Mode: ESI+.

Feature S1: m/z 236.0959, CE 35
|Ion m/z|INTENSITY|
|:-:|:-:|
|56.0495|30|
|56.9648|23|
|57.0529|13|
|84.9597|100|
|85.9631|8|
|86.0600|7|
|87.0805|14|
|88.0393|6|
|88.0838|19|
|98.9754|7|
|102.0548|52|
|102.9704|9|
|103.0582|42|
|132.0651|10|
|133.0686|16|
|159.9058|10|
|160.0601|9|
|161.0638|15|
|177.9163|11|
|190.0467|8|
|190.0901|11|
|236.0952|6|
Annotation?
The ion is C8H15N2O6+. The selected precursor is its M+1 isotope peak. RT 14.4 min.

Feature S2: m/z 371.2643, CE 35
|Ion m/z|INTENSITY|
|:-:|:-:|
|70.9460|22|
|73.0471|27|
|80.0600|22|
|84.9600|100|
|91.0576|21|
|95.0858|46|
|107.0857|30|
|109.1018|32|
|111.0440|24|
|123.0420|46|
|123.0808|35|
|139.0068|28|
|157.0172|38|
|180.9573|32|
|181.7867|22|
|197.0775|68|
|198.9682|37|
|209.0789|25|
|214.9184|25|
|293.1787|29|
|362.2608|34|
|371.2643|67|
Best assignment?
Low-mass fragments fit 123.0808 C8H11O+, 111.0440 C6H7O2+, 107.0857 C8H11+, 95.0858 C7H11+. Formula: undetermined. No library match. The spectrum may be mixed. RT 14.4 min.

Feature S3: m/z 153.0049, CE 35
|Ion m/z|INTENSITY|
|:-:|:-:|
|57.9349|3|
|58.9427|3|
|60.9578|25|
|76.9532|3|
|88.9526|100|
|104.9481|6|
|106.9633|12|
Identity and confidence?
Reads as inorganic or metal-containing ion. The spectrum may be mixed. RT 14.5 min.

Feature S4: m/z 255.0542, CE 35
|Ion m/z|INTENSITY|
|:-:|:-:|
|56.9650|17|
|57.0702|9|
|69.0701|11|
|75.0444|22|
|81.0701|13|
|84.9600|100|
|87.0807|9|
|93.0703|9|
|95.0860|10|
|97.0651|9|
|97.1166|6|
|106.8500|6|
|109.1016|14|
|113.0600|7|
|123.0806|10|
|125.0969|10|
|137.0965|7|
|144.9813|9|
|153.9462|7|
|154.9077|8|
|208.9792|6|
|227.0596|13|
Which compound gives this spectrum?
Low-mass fragments fit 123.0806 C8H11O+, 113.0600 C6H9O2+, 97.0651 C6H9O+, 95.0860 C7H11+, 93.0703 C7H9+, 87.0807 C5H11O+, 81.0701 C6H9+, 75.0444 C3H7O2+, 69.0701 C5H9+, 57.0702 C4H9+. Formula: undetermined. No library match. The spectrum may be mixed. RT 14.5 min.

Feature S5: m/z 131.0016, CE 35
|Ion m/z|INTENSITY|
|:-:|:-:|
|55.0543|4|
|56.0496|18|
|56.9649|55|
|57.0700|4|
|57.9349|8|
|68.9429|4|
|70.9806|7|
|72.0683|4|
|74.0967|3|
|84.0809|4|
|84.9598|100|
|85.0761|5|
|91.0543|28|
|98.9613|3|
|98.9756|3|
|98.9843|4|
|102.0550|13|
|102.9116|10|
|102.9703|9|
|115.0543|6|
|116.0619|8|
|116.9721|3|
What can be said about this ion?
Reads as calcium adduct ion (CaC3H7O3+). A better scan would help confirm this. The spectrum may be mixed. RT 14.5 min.

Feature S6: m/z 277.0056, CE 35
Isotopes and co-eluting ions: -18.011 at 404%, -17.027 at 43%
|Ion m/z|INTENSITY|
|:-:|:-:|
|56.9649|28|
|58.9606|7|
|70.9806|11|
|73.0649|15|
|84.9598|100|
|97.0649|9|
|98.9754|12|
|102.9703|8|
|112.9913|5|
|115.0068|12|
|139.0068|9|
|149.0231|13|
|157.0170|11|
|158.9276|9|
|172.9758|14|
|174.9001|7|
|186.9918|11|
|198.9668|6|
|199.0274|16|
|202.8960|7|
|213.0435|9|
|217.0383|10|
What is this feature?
Reads as calcium adduct ion (CaC8H13O6S+). RT 14.5 min.

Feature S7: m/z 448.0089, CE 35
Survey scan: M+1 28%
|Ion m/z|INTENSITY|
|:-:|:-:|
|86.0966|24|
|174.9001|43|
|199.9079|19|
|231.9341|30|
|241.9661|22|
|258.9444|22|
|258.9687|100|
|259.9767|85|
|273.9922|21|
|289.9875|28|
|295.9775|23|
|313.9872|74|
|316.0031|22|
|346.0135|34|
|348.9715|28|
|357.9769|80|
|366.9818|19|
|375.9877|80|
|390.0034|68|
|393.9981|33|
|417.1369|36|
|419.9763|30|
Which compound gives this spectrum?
Reads as inorganic or metal-containing ion. RT 14.5 min.

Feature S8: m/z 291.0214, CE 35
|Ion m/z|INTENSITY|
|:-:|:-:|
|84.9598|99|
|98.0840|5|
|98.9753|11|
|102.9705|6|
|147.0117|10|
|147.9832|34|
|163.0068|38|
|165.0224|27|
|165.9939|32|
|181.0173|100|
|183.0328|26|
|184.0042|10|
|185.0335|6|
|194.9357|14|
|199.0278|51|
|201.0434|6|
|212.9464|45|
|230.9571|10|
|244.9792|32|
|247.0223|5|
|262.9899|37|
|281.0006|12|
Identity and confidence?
Reads as metal adduct ion. RT 14.5 min.

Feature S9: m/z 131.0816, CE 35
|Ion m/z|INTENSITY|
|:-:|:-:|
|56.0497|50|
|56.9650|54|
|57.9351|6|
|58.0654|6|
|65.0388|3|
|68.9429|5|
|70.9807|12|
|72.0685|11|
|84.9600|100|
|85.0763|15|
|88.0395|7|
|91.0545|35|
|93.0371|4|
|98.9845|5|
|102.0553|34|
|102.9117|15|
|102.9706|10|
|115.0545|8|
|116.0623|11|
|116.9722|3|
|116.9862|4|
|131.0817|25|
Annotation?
C5H11N2O2+; most likely C5H10N2O2 as [M+H]+. No structure assigned. Much of the strong signal is not assigned to this ion. The spectrum may be mixed. RT 14.5 min.

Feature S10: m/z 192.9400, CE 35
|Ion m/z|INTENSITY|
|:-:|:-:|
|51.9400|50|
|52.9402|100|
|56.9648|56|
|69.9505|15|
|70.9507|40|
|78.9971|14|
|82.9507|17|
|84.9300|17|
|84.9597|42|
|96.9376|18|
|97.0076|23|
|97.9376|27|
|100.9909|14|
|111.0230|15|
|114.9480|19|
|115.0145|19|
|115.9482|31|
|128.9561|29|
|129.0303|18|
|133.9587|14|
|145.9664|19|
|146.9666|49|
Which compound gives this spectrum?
Reads as inorganic or metal-containing ion. RT 14.5 min.

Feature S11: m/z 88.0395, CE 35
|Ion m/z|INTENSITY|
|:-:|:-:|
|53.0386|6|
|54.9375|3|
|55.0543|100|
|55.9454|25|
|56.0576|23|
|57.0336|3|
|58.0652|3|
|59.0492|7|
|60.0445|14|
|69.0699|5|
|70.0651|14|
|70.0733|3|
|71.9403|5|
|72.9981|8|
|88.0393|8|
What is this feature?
The ion is C3H6NO2+. May be an in-source fragment. Much of the strong signal is not assigned to this ion. The spectrum may be mixed. RT 14.6 min.

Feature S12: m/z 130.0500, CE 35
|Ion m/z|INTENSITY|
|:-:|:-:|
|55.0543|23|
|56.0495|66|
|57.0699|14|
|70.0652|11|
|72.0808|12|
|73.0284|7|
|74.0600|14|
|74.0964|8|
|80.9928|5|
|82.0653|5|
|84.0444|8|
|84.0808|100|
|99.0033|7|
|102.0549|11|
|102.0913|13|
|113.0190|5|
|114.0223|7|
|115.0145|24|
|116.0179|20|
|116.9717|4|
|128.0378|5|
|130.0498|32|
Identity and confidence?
The ion is C5H8NO3+. The spectrum may be mixed. RT 14.6 min.

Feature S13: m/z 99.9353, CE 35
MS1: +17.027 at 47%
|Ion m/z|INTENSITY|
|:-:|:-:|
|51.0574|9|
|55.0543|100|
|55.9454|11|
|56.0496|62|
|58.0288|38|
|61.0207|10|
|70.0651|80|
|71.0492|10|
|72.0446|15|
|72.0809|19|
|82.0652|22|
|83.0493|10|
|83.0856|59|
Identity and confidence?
Neutral losses: CO2 to 55.9454. Formula: undetermined. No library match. RT 14.6 min.

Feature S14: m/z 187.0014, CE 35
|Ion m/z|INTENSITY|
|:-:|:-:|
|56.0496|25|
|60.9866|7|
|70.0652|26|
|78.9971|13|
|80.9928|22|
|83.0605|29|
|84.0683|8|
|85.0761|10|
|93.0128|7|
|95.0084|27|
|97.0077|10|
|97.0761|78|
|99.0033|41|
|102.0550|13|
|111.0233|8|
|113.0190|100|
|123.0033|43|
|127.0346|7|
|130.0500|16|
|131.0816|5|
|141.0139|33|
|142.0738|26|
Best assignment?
Formula: undetermined. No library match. The spectrum may be mixed. RT 14.6 min.

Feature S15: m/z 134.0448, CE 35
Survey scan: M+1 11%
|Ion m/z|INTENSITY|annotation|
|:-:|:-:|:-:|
|55.9344|8||
|60.0445|57|C2H6NO+|
|69.9830|2||
|72.9372|2||
|84.9597|3||
|87.9936|11||
|88.0393|100|C3H6NO2+|
|88.0757|12||
|106.0041|8||
|106.0652|2||
|120.0196|2||
Annotation?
Likely Iminodiacetic acid, O=C(O)CNCC(=O)O (C4H7NO4, [M+H]+). RT 14.6 min.
Structure candidates for C4H7NO4 [M+H]+, most likely first: Iminodiacetic acid, O=C(O)CNCC(=O)O, p=0.79 | not listed, p=0.21

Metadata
Mass spectrometer: Thermo Orbitrap ID-X tribrid
Study design: Plasma metabolomics of adult COVID-19 patients to find metabolite changes linked to disease severity (non-severe outpatients versus severe hospitalized patients).
This injection: run type: pooled QC; material: Blood (plasma); chromatography: Reversed phase; Thermo Accucore C18 (100 2.1mm, 2.6um)
Title: Metabolomics of COVID patients
